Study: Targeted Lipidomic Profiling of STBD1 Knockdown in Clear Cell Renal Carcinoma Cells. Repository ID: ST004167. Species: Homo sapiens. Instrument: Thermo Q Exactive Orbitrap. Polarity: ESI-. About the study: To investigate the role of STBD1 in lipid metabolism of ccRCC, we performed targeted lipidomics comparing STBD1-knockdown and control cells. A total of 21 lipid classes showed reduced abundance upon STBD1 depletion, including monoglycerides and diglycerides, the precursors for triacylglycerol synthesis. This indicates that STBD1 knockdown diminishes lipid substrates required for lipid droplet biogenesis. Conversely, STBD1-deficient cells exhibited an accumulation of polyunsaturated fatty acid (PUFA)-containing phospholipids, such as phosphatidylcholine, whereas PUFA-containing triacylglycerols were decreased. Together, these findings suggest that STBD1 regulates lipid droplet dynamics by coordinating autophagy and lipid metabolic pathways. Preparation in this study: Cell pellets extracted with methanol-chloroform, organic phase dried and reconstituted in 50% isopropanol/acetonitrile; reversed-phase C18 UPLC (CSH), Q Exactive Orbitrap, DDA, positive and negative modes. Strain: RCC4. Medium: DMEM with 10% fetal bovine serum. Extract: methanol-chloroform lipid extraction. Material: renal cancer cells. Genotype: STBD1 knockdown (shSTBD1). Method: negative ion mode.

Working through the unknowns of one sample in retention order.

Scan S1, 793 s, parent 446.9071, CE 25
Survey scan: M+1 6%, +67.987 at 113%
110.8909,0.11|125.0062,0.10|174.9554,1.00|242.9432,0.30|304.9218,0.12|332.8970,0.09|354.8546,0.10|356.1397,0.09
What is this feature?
Reads as inorganic or metal-containing ion. (p = 0.65)

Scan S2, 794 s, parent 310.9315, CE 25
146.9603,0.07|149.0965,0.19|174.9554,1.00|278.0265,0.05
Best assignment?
Reads as inorganic or metal-containing ion. (p = 0.65) The spectrum may be mixed.

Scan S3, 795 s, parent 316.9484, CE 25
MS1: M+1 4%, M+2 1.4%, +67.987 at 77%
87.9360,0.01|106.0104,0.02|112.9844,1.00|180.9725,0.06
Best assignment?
Reads as inorganic or metal-containing ion. (p = 0.65)

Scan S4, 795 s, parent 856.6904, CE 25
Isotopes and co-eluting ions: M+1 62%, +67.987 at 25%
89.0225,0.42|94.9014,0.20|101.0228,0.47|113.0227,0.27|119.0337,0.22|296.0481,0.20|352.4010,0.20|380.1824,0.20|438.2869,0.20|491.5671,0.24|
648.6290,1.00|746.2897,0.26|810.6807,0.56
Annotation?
The ion is C49H94NO10-. A better scan would help confirm this.

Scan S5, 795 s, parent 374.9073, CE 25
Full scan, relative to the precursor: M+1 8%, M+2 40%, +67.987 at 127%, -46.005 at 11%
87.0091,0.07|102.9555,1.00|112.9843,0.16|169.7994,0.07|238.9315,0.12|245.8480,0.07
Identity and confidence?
Likely salt cluster ion: C5H5O10ClNa5-. A better scan would help confirm this. (p = 0.95)

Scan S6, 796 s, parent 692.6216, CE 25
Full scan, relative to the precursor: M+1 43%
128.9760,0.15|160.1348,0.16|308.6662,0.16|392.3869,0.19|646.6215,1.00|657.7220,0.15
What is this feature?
Reads as inorganic or metal-containing ion. (p = 0.65)

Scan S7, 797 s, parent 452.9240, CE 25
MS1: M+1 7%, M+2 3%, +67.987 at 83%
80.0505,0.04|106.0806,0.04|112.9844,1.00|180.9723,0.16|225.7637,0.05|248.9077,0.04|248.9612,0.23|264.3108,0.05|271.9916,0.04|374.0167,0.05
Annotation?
Reads as inorganic or metal-containing ion. (p = 0.80)

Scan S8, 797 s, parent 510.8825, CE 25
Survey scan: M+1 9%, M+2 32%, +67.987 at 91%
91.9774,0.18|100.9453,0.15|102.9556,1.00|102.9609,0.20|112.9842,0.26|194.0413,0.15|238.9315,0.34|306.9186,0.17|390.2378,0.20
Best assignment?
Reads as inorganic or metal-containing ion. A better scan would help confirm this. (p = 0.78)

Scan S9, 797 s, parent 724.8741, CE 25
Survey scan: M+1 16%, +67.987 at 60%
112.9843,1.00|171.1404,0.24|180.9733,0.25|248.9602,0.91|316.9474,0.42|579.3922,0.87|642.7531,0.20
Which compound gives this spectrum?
Likely salt cluster ion: C11H7O18F6Na8-. (p = 0.87)

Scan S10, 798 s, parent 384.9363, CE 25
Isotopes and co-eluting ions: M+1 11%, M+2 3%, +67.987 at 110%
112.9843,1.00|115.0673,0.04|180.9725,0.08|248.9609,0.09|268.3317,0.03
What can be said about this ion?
Likely salt cluster ion: C6O6F9Na2-. (p = 0.96)

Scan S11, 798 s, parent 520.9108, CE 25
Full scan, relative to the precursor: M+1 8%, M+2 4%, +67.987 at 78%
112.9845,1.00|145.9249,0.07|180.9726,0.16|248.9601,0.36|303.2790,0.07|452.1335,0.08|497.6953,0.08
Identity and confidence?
Reads as inorganic or metal-containing ion. (p = 0.80)

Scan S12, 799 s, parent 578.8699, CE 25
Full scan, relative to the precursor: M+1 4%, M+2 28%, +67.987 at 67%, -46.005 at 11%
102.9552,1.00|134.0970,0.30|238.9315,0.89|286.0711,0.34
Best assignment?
Reads as inorganic or metal-containing ion. (p = 0.65)

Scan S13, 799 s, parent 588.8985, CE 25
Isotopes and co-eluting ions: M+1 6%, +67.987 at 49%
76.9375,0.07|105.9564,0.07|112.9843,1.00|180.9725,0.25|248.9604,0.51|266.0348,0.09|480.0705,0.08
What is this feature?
Reads as inorganic or metal-containing ion. (p = 0.80)

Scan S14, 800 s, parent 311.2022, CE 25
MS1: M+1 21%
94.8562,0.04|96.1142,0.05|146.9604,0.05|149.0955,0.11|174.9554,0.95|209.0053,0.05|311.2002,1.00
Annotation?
Tentative composition C21H27O2-. Much of the strong signal is not assigned to this ion.

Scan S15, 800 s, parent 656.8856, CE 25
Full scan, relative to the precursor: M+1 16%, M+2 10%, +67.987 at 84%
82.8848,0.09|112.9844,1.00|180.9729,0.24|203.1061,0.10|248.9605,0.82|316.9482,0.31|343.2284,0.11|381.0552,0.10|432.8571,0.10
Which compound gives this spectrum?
Reads as inorganic or metal-containing ion. (p = 0.80)

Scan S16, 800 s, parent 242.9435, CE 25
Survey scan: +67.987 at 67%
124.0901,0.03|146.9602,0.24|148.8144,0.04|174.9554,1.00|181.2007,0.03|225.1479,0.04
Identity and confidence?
Reads as inorganic or metal-containing ion. A better scan would help confirm this. (p = 0.78)
